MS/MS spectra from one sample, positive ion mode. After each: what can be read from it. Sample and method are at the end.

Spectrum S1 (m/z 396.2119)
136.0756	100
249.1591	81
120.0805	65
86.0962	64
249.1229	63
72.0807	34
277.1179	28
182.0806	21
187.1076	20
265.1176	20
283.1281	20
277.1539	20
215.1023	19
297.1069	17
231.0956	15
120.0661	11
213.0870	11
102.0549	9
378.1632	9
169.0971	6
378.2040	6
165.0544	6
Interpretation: Tentatively Leu-Tyr-Thr, CC(C)CC(N)C(=O)NC(Cc1ccc(O)cc1)C(=O)NC(C(=O)O)C(C)O or a related isomer (C19H29N3O6, [M+H]+). Eluted at 488 s.
Peaks: 297.1069: C13H17N2O6+ loss of C6H13N; 283.1281: C13H19N2O5+; 277.1539: C15H21N2O3+; 277.1179: C14H17N2O4+; 265.1176: C13H17N2O4+; 249.1591: C14H21N2O2+; 249.1229: C13H17N2O3+; 215.1023: C9H15N2O4+; 213.0870: C9H13N2O4+; 187.1076: C8H15N2O3+; 182.0806: C9H12NO3+; 169.0971: C8H13N2O2+; 165.0544: C9H9O3+; 136.0756: C8H10NO+; 120.0805: C8H10N+; 120.0661: C4H10NO3+; 102.0549: C4H8NO2+; 86.0962: C5H12N+; 72.0807: C4H10N+

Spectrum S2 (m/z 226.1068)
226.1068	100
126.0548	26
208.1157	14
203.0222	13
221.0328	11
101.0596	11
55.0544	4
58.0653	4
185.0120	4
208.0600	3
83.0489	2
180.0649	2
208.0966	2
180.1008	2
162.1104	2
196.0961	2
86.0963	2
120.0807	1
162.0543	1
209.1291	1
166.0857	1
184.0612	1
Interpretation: The ion is C11H16NO4+. Eluted at 492 s.

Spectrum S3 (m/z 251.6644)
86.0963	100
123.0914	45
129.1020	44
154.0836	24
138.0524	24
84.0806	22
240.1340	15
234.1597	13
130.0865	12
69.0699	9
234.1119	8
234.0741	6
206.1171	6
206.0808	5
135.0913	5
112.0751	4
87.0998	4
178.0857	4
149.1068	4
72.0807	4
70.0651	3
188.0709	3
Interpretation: Formula: undetermined. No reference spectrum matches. Eluted at 491 s.

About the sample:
Organism: Homo sapiens
Treatment: omnivore diet
Material: stool
Method: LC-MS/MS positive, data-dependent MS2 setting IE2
Extract: wet
Study: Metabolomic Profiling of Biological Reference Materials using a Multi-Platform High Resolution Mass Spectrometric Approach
